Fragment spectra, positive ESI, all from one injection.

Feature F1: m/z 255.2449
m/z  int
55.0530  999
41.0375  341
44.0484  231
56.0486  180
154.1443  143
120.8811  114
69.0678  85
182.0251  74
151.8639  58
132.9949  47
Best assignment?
C15H31N2O+; most likely C15H30N2O as [M+H]+. No structure assigned. A better scan would help confirm this. Confidence 0.74. Observed at 207 s.
Peak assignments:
56.0486 = C3H6N+
55.0530 = C4H7+
44.0484 = C2H6N+
41.0375 = C3H5+

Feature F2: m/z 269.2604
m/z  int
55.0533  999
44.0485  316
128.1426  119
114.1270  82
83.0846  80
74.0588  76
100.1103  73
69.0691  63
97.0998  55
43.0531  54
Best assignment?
C16H33N2O+; most likely C16H32N2O as [M+H]+. No structure assigned. Confidence 0.86. Observed at 208 s.
Peak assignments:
128.1426 = C8H18N+
114.1270 = C7H16N+
97.0998 = C7H13+
83.0846 = C6H11+
74.0588 = C3H8NO+
69.0691 = C5H9+
55.0533 = C4H7+
44.0485 = C2H6N+
43.0531 = C3H7+

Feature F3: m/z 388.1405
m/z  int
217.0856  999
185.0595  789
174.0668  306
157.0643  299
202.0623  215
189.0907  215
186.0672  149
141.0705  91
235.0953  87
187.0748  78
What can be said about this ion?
Ranked ion formulas (unconfirmed): C20H22NO7+ (score 0.73, explains 91%). Assuming C20H22NO7+: main product ions: 235.0953 C13H15O4+, 217.0856 C13H13O3+, 189.0907 C12H13O2+, 187.0748 C12H11O2+, 185.0595 C12H9O2+, 157.0643 C11H9O+. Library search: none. Observed at 208 s.

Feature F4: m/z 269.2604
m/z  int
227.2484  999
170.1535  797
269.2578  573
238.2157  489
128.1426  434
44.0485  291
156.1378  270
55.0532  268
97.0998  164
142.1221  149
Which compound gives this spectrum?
C16H33N2O+; most likely C16H32N2O as [M+H]+. No structure assigned. Confidence 0.71. Observed at 209 s.
Peak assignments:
269.2578 = precursor
238.2157 = C15H28NO+ (CH5N lost)
170.1535 = C10H20NO+ (C6H13N lost)
156.1378 = C9H18NO+
142.1221 = C8H16NO+
128.1426 = C8H18N+
97.0998 = C7H13+
55.0532 = C4H7+
44.0485 = C2H6N+

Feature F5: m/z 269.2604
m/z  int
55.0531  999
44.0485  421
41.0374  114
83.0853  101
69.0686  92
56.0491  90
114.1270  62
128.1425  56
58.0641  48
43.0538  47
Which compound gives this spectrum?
C16H33N2O+; most likely C16H32N2O as [M+H]+. No structure assigned. Confidence 0.86. Observed at 209 s.
Peak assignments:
128.1425 = C8H18N+
114.1270 = C7H16N+
83.0853 = C6H11+
69.0686 = C5H9+
58.0641 = C3H8N+
56.0491 = C3H6N+
55.0531 = C4H7+
44.0485 = C2H6N+
43.0538 = C3H7+
41.0374 = C3H5+

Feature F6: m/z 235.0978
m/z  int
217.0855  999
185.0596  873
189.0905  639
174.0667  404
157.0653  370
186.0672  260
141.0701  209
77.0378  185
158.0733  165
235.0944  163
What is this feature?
Composition C13H15O4+; not identified further. A better scan would help confirm this. Confidence 0.98. Observed at 209 s.
Peak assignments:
235.0944 = precursor
217.0855 = C13H13O3+ (H2O lost)
189.0905 = C12H13O2+ (CH2O2 lost)
186.0672 = C12H10O2+•
174.0667 = C11H10O2+•
77.0378 = C6H5+

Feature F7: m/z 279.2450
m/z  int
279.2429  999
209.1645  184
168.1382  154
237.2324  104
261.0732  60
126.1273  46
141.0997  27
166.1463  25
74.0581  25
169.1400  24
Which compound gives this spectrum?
Neutral losses: C2H2O to 237.2324. No confident formula. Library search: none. Observed at 210 s.

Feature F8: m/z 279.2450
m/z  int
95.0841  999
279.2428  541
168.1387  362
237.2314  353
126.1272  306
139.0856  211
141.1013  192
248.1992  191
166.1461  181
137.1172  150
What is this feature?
Neutral losses: CH5N to 248.1992, C2H2O to 237.2314. No confident formula. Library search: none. Observed at 210 s.

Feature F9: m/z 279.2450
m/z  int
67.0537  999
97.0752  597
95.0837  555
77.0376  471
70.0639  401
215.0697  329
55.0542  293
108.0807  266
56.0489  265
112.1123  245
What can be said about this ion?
Fragments with one fitting formula: 112.1123 C7H14N+, 108.0807 C7H10N+, 77.0376 C6H5+, 70.0639 C4H8N+, 67.0537 C5H7+, 56.0489 C3H6N+, 55.0542 C4H7+. Possible markers: 70.0639 (proline immonium). No confident formula. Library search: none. Observed at 210 s.

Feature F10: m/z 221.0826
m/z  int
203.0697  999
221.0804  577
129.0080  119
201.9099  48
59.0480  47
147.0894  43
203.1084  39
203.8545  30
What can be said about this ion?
Tentative composition C12H13O4+. Confidence 0.80. Observed at 210 s.
Peak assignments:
221.0804 = precursor
203.0697 = C12H11O3+ (H2O lost)
59.0480 = C3H7O+

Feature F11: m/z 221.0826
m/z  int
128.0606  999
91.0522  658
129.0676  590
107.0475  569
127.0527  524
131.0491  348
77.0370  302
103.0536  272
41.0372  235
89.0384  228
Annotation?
C12H13O4+; most likely C12H12O4 as [M+H]+. No structure assigned. Confidence 0.90. Observed at 210 s.
Peak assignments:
131.0491 = C9H7O+ (C3H6O3 lost)
128.0606 = C10H8+•
127.0527 = C10H7+ (C2H6O4 lost)
107.0475 = C7H7O+
103.0536 = C8H7+
89.0384 = C7H5+
77.0370 = C6H5+

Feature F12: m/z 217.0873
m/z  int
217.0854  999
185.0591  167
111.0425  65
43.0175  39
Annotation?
C13H13O3+; most likely C13H12O3 as [M+H]+. No structure assigned. Confidence 0.89. Observed at 210 s.
Structure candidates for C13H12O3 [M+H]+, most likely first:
COC(=O)c1cccc2c1OC1CC=CC21 (0.13)
methyl 3-methoxynaphthalene-2-carboxylate, COC(=O)c1cc2ccccc2cc1OC (0.07)
COC(=O)c1ccc2c(c1)C1CC2CC1=O (0.04)
something else (0.76)
Peak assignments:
217.0854 = precursor
185.0591 = C12H9O2+ (CH4O lost)
111.0425 = C6H7O2+
43.0175 = C2H3O+

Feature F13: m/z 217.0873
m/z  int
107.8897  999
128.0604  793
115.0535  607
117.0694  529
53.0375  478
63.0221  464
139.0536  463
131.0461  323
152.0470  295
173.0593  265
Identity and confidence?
Tentative composition C13H13O3+. Confidence 0.74. Observed at 210 s.
Peak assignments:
173.0593 = C11H9O2+ (C2H4O lost)
139.0536 = C11H7+ (C2H6O3 lost)
128.0604 = C10H8+•
117.0694 = C9H9+
115.0535 = C9H7+
63.0221 = C5H3+
53.0375 = C4H5+

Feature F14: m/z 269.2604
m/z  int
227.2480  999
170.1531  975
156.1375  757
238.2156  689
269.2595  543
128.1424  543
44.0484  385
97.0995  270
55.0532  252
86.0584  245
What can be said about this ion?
Neutral losses: CH5N to 238.2156. Fragments with one fitting formula: 55.0532 C4H7+, 44.0484 C2H6N+. No confident formula. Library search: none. Observed at 211 s.

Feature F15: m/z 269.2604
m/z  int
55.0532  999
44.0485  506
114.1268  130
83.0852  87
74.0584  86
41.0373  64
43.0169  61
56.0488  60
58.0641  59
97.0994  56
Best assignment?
C16H33N2O+; most likely C16H32N2O as [M+H]+. No structure assigned. Confidence 0.86. Observed at 211 s.
Peak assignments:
114.1268 = C7H16N+
97.0994 = C7H13+
83.0852 = C6H11+
58.0641 = C3H8N+
56.0488 = C3H6N+
55.0532 = C4H7+
44.0485 = C2H6N+
43.0169 = C2H3O+
41.0373 = C3H5+

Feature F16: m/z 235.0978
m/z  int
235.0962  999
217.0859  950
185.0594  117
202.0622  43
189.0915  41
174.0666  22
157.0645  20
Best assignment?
Composition C13H15O4+; not identified further. A better scan would help confirm this. Observed at 212 s.

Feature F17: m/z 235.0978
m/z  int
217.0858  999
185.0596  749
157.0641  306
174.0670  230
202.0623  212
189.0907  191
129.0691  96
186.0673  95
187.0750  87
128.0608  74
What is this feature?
C13H15O4+; most likely C13H14O4 as [M+H]+. No structure assigned. Observed at 212 s.

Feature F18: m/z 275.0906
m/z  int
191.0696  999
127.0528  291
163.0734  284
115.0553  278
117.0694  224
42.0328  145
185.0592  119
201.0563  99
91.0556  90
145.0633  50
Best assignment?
Fragments with one fitting formula: 127.0528 C10H7+, 117.0694 C9H9+, 42.0328 C2H4N+. No confident formula. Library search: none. Observed at 212 s.

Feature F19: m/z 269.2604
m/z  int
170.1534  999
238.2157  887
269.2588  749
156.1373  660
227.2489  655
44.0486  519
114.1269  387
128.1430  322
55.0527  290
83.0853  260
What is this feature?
Neutral losses: CH5N to 238.2157. Ranked ion formulas (unconfirmed): C16H33N2O+ (score 0.61, explains 68%). If right, neutral C16H32N2O, [M+H]+. Assuming C16H33N2O+: peaks explained: 238.2157 C15H28NO+, 170.1534 C10H20NO+, 156.1373 C9H18NO+, 128.1430 C8H18N+, 114.1269 C7H16N+, 83.0853 C6H11+, 44.0486 C2H6N+. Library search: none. Observed at 213 s.

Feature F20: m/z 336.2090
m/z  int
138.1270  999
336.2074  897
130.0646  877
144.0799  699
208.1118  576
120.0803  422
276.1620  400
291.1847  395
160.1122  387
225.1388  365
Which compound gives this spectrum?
Neutral losses: CH3NO to 291.1847. Fragments with one fitting formula: 144.0799 C10H10N+, 138.1270 C9H16N+, 130.0646 C9H8N+, 120.0803 C8H10N+. Possible markers: 130.0646 (indole methylene), 120.0803 (phenylalanine immonium). Ranked ion formulas (unconfirmed): C19H31NO2P+ (score 0.10, explains 88%). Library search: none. Observed at 215 s.

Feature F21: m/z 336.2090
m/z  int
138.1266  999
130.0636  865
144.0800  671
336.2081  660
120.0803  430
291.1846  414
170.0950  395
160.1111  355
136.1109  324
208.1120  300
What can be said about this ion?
Neutral losses: CH3NO to 291.1846. Fragments with one fitting formula: 160.1111 C11H14N+, 144.0800 C10H10N+, 138.1266 C9H16N+, 136.1109 C9H14N+, 130.0636 C9H8N+, 120.0803 C8H10N+. Possible markers: 130.0636 (indole methylene), 120.0803 (phenylalanine immonium). Ranked ion formulas (unconfirmed): C19H31NO2P+ (score 0.10, explains 91%). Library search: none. Observed at 216 s.

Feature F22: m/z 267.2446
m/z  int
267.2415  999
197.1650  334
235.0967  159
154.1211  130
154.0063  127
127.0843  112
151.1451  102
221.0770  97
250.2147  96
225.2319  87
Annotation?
Tentative composition C16H31N2O+. A better scan would help confirm this. Observed at 218 s.

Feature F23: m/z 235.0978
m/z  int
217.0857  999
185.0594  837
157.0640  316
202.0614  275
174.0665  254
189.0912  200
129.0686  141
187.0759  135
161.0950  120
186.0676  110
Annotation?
C13H15O4+; most likely C13H14O4 as [M+H]+. No structure assigned. Confidence 0.80. Observed at 219 s.
Peak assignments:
202.0614 = C12H10O3+•
185.0594 = C12H9O2+ (CH6O2 lost)
174.0665 = C11H10O2+•
161.0950 = C11H13O+ (C2H2O3 lost)
157.0640 = C11H9O+ (C2H6O3 lost)
129.0686 = C10H9+

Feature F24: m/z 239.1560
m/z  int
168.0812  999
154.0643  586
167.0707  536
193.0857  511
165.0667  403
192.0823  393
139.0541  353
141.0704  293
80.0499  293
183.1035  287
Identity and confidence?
Composition C16H19N2+; not identified further. Observed at 219 s.

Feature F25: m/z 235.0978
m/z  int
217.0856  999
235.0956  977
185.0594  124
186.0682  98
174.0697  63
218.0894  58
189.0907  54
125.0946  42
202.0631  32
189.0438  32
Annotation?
C13H15O4+; most likely C13H14O4 as [M+H]+. No structure assigned. Confidence 0.71. Observed at 220 s.
Peak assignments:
235.0956 = precursor
217.0856 = C13H13O3+ (H2O lost)
189.0907 = C12H13O2+ (CH2O2 lost)
185.0594 = C12H9O2+ (CH6O2 lost)

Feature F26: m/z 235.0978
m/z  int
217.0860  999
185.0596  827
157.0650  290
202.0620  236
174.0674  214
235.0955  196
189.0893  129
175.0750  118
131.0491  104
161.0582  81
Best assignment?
Composition C13H15O4+; not identified further. A better scan would help confirm this. Observed at 220 s.

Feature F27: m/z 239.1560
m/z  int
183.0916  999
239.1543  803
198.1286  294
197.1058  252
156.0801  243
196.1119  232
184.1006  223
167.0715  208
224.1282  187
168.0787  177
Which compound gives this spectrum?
Composition C16H19N2+; not identified further. Observed at 220 s.

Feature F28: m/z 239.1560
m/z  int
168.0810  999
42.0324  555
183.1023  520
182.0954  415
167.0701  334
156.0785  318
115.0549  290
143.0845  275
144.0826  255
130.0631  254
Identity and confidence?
Composition C16H19N2+; not identified further. Observed at 220 s.

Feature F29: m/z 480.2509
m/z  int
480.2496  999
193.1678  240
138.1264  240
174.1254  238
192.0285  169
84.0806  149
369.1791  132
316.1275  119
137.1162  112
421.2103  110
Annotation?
Fragments with one fitting formula: 138.1264 C9H16N+, 84.0806 C5H10N+. Possible markers: 84.0806 (lysine or pipecolate immonium). No confident formula. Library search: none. Observed at 221 s.

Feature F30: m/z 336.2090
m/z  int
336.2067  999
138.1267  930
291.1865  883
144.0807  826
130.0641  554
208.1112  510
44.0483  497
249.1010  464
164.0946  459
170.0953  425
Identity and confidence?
Tentative composition C21H26N3O+. Confidence 0.55. Observed at 221 s.
Structure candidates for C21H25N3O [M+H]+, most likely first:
CC1(C)c2[nH]c3ccccc3c2CC23CN4CCCC4(CC21)C(=O)N3 (0.19)
something else (0.81)
Peak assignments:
336.2067 = precursor
249.1010 = C16H13N2O+ (C5H13N lost)
208.1112 = C15H14N+
170.0953 = C12H12N+
144.0807 = C10H10N+
138.1267 = C9H16N+
130.0641 = C9H8N+
44.0483 = C2H6N+

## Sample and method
Organism: Aspergillus parvulus
Mass spectrometer: 6545 Q-TOF LC/MS
Study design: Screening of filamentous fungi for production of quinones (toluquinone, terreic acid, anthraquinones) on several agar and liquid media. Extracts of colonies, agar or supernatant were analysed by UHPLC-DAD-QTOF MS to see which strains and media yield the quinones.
Setting: agar plate screening
Medium: potato dextrose agar
Strain: IBT 22039
Title: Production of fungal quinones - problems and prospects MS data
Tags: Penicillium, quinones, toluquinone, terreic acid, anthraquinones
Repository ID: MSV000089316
